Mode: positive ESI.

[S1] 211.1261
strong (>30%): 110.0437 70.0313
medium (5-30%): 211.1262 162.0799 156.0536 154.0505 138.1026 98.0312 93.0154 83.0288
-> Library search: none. Formula: undetermined. Eluted at 586 s.

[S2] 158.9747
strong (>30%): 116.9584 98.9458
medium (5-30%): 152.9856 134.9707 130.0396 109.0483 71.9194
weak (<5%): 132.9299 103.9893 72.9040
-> Reads as inorganic or metal-containing ion. Estimated probability 0.80. Eluted at 585 s.

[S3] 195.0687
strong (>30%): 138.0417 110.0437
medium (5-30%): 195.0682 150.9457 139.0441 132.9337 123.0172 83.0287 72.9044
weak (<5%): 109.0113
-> Reads as inorganic or metal-containing ion. A better scan would help confirm this. Estimated probability 0.78. Eluted at 584 s.

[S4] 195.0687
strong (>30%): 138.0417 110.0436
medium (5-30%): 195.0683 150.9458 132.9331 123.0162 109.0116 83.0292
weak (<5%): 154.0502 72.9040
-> Reads as inorganic or metal-containing ion. A better scan would help confirm this. Estimated probability 0.78. Eluted at 588 s.

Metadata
Organism: Paenibacillus
Mass spectrometer: impact HD
Material: bacterial culture extract
Medium: Nutrient Broth
Time: 48 h
Dataset: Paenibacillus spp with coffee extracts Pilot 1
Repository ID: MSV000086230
